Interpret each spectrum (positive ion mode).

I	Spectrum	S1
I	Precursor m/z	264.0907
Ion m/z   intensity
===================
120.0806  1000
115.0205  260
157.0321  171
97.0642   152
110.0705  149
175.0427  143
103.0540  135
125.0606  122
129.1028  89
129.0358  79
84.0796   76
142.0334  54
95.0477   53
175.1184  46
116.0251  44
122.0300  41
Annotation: Small ions: 120.0806 C8H10N+, 110.0705 C5H8N3+, 103.0540 C8H7+, 84.0796 C5H10N+. Tentative formulas, best first: C10H18NO5S+ 0.45. Retention time: 1.5 min.

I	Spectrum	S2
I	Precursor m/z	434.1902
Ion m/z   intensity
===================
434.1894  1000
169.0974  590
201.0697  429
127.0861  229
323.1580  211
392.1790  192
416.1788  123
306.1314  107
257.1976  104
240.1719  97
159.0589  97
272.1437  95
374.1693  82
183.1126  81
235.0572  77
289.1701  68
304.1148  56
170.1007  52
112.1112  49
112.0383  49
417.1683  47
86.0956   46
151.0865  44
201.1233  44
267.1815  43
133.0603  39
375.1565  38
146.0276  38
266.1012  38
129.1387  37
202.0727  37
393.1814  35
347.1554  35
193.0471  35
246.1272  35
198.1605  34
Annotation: Likely formula C17H31N5O4S2 ([M+H]+, ion C17H32N5O4S2+). This scan alone may not settle the call. Estimated probability 0.81. Retention time: 1.5 min.
Peaks: 86.0956 C5H12N+; 112.0383 C5H6NO2+; 112.1112 C7H14N+; 127.0861 C6H11N2O+; 129.1387 C7H17N2+; 133.0603 C4H9N2O3+; 146.0276 C5H8NO2S+; 151.0865 C8H11N2O+; 159.0589 C6H11N2OS+; 169.0974 C8H13N2O2+; 183.1126 C9H15N2O2+; 198.1605 C10H20N3O+; 201.1233 C9H17N2O3+; 246.1272 C10H20N3O2S+; 266.1012 C14H20NS2+; 267.1815 C13H23N4O2+; 304.1148 C12H22N3O2S2+; 347.1554 C14H27N4O2S2+ (C3H5NO2 lost); 416.1788 C17H30N5O3S2+ (H2O lost); 434.1894 C17H32N5O4S2+ precursor

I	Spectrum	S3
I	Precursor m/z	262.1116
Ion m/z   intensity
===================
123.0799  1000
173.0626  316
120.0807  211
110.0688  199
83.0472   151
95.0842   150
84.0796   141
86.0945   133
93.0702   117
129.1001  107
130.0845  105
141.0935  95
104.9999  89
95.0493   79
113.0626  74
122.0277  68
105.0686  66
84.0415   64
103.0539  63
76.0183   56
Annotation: Tentative composition C11H20NO4S+. Estimated probability 0.88. Retention time: 2.8 min.
Peaks: 84.0796 C5H10N+; 93.0702 C7H9+; 95.0493 C6H7O+; 103.0539 C8H7+; 104.9999 C3H5O2S+; 105.0686 C8H9+; 120.0807 C8H10N+; 123.0799 C8H11O+; 173.0626 C8H13O2S+ (C3H7NO2 lost)

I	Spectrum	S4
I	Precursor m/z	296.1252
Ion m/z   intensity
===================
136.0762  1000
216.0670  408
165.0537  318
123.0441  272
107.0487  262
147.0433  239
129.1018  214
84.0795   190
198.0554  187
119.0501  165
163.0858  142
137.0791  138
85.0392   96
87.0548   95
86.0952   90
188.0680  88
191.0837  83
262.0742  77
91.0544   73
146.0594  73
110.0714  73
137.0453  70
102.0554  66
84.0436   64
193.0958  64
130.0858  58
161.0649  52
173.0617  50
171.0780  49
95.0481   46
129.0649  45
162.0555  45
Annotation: [M+H]+ of C13H17N3O5; a weak lead is Asparaginyl-Tyrosine, NC(=O)CC(N)C(=O)NC(Cc1ccc(O)cc1)C(=O)O or something close to it. Likely class: Carboxylic acids and derivatives. Estimated probability 0.55. Retention time: 1.4 min.
Peaks: 84.0436 C4H6NO+; 85.0392 C3H5N2O+; 86.0952 C5H12N+; 87.0548 C3H7N2O+; 91.0544 C7H7+; 95.0481 C6H7O+; 102.0554 C4H8NO2+; 107.0487 C7H7O+; 110.0714 C5H8N3+; 123.0441 C7H7O2+; 129.0649 C5H9N2O2+; 129.1018 C6H13N2O+; 130.0858 C6H12NO2+; 136.0762 C8H10NO+; 146.0594 C9H8NO+; 147.0433 C9H7O2+; 163.0858 C9H11N2O+; 165.0537 C9H9O3+; 193.0958 C10H13N2O2+; 198.0554 C12H8NO2+ (CH10N2O3 lost)
Candidates for C13H17N3O5 [M+H]+, with the chance of each: Asparaginyl-Tyrosine, NC(=O)CC(N)C(=O)NC(Cc1ccc(O)cc1)C(=O)O 55%; none of these 45%

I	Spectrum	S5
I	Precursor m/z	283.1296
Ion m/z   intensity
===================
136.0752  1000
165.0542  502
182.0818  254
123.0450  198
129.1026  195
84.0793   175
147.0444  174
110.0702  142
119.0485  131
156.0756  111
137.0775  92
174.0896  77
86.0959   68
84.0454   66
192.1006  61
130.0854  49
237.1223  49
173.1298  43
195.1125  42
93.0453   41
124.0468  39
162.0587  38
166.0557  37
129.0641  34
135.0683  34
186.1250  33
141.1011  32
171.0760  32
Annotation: [M+H]+ of C13H18N2O5; a weak lead is Thr-Tyr, CC(O)C(N)C(=O)NC(Cc1ccc(O)cc1)C(=O)O or something close to it. Likely class: Carboxylic acids and derivatives. Estimated probability 0.60. Retention time: 1.5 min.
Peaks: 86.0959 C5H12N+; 93.0453 C5H5N2+; 119.0485 C8H7O+; 129.1026 C6H13N2O+; 130.0854 C6H12NO2+; 136.0752 C8H10NO+; 147.0444 C9H7O2+; 165.0542 C9H9O3+; 192.1006 C11H14NO2+ (C2H5NO3 lost); 195.1125 C10H15N2O2+ (C3H4O3 lost); 237.1223 C12H17N2O3+ (CH2O2 lost)
Candidates for C13H18N2O5 [M+H]+, with the chance of each: Thr-Tyr, CC(O)C(N)C(=O)NC(Cc1ccc(O)cc1)C(=O)O 60%; CC(OC(=O)C(N)Cc1ccc(O)cc1)C(N)C(=O)O 4%; CC(N)C(O)C(=O)NC(Cc1ccc(O)cc1)C(=O)O (in silico) 3%; none of these 33%

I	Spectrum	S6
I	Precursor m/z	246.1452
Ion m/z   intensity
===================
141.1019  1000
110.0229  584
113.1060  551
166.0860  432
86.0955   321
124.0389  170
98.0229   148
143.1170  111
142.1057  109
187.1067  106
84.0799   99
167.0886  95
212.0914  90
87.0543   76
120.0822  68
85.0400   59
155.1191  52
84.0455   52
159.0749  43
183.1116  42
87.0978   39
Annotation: [M+H]+ of C10H19N3O4; a weak lead is Asn-Leu, CC(C)CC(NC(=O)C(N)CC(N)=O)C(=O)O or something close to it. Likely class: Carboxylic acids and derivatives. Estimated probability 0.65. Retention time: 1.7 min.
Peaks: 84.0799 C5H10N+; 85.0400 C3H5N2O+; 86.0955 C5H12N+; 87.0543 C3H7N2O+; 98.0229 C4H4NO2+; 110.0229 C5H4NO2+; 124.0389 C6H6NO2+; 141.1019 C7H13N2O+; 143.1170 C7H15N2O+; 166.0860 C9H12NO2+ (CH8N2O2 lost); 183.1116 C9H15N2O2+ (CH5NO2 lost); 187.1067 C8H15N2O3+ (C2H5NO lost)
Candidates for C10H19N3O4 [M+H]+, with the chance of each: Asn-Leu, CC(C)CC(NC(=O)C(N)CC(N)=O)C(=O)O 65%; Asparaginyl-Isoleucine, CCC(C)C(NC(=O)C(N)CC(N)=O)C(=O)O 4%; none of these 31%

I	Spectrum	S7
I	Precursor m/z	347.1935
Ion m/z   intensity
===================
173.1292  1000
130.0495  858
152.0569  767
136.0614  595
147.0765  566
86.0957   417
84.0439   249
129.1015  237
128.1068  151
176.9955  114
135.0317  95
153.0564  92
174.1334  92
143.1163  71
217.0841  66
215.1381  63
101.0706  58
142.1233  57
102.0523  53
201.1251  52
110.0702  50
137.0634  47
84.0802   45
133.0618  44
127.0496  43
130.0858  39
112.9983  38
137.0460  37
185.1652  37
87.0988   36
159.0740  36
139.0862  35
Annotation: Likely formula C14H26N4O6 ([M+H]+, ion C14H27N4O6+). This scan alone may not settle the call. Estimated probability 0.91. Retention time: 1.3 min.
Peaks: 84.0439 C4H6NO+; 84.0802 C5H10N+; 86.0957 C5H12N+; 101.0706 C4H9N2O+; 110.0702 C5H8N3+; 127.0496 C5H7N2O2+; 128.1068 C7H14NO+; 129.1015 C6H13N2O+; 130.0495 C5H8NO3+; 147.0765 C5H11N2O3+; 152.0569 C7H8N2O2+•; 215.1381 C10H19N2O3+

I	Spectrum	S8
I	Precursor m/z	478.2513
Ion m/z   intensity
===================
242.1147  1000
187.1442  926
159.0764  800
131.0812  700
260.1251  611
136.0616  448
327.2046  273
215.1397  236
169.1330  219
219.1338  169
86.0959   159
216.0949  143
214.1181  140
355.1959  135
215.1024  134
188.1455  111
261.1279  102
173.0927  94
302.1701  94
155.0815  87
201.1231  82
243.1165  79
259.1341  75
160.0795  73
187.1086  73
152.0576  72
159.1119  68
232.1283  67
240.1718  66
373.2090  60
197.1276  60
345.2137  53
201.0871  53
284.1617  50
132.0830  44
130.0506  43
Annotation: Small ions: 131.0812 C5H11N2O2+, 86.0959 C5H12N+. Retention time: 2.4 min.

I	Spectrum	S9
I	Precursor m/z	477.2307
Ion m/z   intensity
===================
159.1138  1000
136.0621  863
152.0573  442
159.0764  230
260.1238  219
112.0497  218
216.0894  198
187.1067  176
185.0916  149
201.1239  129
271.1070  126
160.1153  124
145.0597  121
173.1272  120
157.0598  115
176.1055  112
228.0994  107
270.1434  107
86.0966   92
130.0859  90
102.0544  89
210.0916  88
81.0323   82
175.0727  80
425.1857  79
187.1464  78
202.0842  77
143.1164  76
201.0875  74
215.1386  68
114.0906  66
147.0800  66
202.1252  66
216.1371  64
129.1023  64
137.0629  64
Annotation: Small ions: 157.0598 C6H9N2O3+, 145.0597 C5H9N2O3+, 129.1023 C6H13N2O+, 112.0497 C4H6N3O+, 102.0544 C4H8NO2+, 86.0966 C5H12N+. Retention time: 2.2 min.

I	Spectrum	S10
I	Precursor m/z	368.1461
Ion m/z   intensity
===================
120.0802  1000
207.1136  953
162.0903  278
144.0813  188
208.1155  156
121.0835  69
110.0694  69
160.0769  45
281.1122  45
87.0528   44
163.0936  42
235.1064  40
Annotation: [M+H]+ of C16H21N3O7; probably Ser-Phe-Asp, NC(CO)C(=O)NC(Cc1ccccc1)C(=O)NC(CC(=O)O)C(=O)O or a near isomer. Likely class: Polypeptides. Estimated probability 0.73. Retention time: 2.6 min.
Peaks: 120.0802 C8H10N+; 144.0813 C10H10N+; 162.0903 C10H12NO+; 281.1122 C13H17N2O5+ (C3H5NO2 lost)
Candidates for C16H21N3O7 [M+H]+, with the chance of each: Ser-Phe-Asp, NC(CO)C(=O)NC(Cc1ccccc1)C(=O)NC(CC(=O)O)C(=O)O 73%; Phe-Ser-Asp, NC(Cc1ccccc1)C(=O)NC(CO)C(=O)NC(CC(=O)O)C(=O)O 3%; none of these 24%

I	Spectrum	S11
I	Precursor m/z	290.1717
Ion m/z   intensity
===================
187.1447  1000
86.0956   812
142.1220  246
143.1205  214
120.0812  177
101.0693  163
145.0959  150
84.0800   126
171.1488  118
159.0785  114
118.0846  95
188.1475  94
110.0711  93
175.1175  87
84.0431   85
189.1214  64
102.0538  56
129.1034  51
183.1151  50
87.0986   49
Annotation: Likely formula C12H23N3O5 ([M+H]+, ion C12H24N3O5+). Estimated probability 0.96. Retention time: 1.6 min.
Peaks: 84.0800 C5H10N+; 86.0956 C5H12N+; 102.0538 C4H8NO2+; 110.0711 C5H8N3+; 120.0812 C8H10N+; 142.1220 C8H16NO+; 145.0959 C6H13N2O2+; 159.0785 C9H9N3+•; 171.1488 C9H19N2O+
Candidates for C12H23N3O5 [M+H]+, with the chance of each: Thr-Ile-Gly, CCC(C)C(NC(=O)C(N)C(C)O)C(=O)NCC(=O)O 7%; Thr-Leu-Gly, CC(C)CC(NC(=O)C(N)C(C)O)C(=O)NCC(=O)O 5%; none of these 88%

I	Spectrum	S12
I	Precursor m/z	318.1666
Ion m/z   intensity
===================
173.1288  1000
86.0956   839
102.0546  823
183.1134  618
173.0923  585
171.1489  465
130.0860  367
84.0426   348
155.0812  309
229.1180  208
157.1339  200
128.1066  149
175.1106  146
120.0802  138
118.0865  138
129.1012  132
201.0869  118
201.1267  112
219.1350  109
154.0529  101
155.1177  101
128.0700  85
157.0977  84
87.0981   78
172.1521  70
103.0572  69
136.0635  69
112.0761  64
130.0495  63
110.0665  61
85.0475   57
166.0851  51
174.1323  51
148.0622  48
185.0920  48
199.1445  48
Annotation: Likely formula C13H23N3O6 ([M+H]+, ion C13H24N3O6+). Estimated probability 0.88. Retention time: 1.6 min.
Peaks: 86.0956 C5H12N+; 102.0546 C4H8NO2+; 112.0761 C6H10NO+; 118.0865 C5H12NO2+; 120.0802 C8H10N+; 128.0700 C6H10NO2+; 128.1066 C7H14NO+; 129.1012 C6H13N2O+; 130.0495 C5H8NO3+; 130.0860 C6H12NO2+; 154.0529 C10H6N2+•; 155.0812 C7H11N2O2+; 155.1177 C8H15N2O+; 157.1339 C8H17N2O+; 166.0851 C9H12NO2+; 171.1489 C9H19N2O+; 173.0923 C7H13N2O3+; 173.1288 C8H17N2O2+; 175.1106 C12H15O+; 185.0920 C8H13N2O3+; 199.1445 C10H19N2O2+; 201.0869 C8H13N2O4+; 219.1350 C12H17N3O+•; 229.1180 C10H17N2O4+ (C3H7NO2 lost)
Candidates for C13H23N3O6 [M+H]+, with the chance of each: Glu-Ala-Val, CC(NC(=O)C(N)CCC(=O)O)C(=O)NC(C(=O)O)C(C)C 12%; Ala-Glu-Val, CC(N)C(=O)NC(CCC(=O)O)C(=O)NC(C(=O)O)C(C)C 3%; none of these 85%

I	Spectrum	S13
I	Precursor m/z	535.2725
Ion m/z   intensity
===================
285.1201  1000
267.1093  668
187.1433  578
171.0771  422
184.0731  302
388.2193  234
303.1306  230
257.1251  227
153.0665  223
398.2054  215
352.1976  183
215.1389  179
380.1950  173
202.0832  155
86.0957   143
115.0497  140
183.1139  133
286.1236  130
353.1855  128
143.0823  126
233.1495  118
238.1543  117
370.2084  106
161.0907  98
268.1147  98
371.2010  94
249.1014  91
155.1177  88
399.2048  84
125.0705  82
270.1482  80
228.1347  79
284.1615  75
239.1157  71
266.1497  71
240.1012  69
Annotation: Small ions: 161.0907 C6H13N2O3+, 155.1177 C8H15N2O+, 115.0497 C4H7N2O2+, 86.0957 C5H12N+. Retention time: 2.4 min.

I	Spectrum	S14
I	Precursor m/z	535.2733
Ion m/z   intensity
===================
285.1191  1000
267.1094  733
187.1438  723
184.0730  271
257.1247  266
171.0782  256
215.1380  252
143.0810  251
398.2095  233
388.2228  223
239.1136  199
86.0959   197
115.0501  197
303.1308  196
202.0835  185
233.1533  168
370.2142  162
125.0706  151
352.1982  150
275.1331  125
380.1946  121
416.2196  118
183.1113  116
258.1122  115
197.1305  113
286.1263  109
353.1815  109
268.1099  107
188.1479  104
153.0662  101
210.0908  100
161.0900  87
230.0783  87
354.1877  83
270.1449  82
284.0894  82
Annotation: Tentative composition C21H39N6O10+. Estimated probability 0.56. Retention time: 2.4 min.
Peaks: 86.0959 C5H12N+; 115.0501 C4H7N2O2+; 125.0706 C6H9N2O+; 143.0810 C6H11N2O2+; 153.0662 C7H9N2O2+; 171.0782 C10H9N3+•; 187.1438 C9H19N2O2+; 210.0908 C14H12NO+; 215.1380 C10H19N2O3+; 233.1533 C15H21O2+; 239.1136 C10H15N4O3+; 257.1247 C10H17N4O4+; 258.1122 C15H16NO3+; 270.1449 C12H20N3O4+; 275.1331 C10H19N4O5+; 285.1191 C11H17N4O5+; 380.1946 C19H28N2O6+•; 388.2228 C19H28N6O3+•

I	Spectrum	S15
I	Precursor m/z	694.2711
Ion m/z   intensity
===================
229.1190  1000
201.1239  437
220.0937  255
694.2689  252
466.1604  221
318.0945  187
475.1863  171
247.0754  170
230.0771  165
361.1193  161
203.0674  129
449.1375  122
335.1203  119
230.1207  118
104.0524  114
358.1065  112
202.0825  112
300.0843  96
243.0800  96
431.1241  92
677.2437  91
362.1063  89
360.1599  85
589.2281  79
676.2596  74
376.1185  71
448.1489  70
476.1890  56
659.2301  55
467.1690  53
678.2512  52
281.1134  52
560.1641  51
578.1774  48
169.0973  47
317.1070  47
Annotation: Unassigned. Retention time: 3.0 min.

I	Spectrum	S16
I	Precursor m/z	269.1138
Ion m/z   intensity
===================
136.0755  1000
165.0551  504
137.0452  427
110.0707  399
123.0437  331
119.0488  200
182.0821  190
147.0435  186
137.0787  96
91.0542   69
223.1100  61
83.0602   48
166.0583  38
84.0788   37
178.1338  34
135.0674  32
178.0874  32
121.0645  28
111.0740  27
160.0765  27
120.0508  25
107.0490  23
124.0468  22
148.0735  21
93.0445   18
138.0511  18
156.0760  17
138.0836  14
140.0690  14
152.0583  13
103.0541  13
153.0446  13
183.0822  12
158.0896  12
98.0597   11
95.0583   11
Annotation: [M+H]+ of C12H16N2O5; a weak lead is Ser-Tyr, NC(CO)C(=O)NC(Cc1ccc(O)cc1)C(=O)O or something close to it. Likely class: Carboxylic acids and derivatives. Estimated probability 0.55. Retention time: 1.3 min.
Peaks: 83.0602 C4H7N2+; 91.0542 C7H7+; 119.0488 C8H7O+; 123.0437 C7H7O2+; 136.0755 C8H10NO+; 147.0435 C9H7O2+; 165.0551 C9H9O3+
Candidates for C12H16N2O5 [M+H]+, with the chance of each: Ser-Tyr, NC(CO)C(=O)NC(Cc1ccc(O)cc1)C(=O)O 55%; none of these 45%

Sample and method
Species: Kyphosus hawaiiensis
Instrument: maXis
Preparation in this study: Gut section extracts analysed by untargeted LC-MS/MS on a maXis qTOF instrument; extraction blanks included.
Run details: setting: wild-caught; material: gut (foregut or midgut); treatment: wild diet
Data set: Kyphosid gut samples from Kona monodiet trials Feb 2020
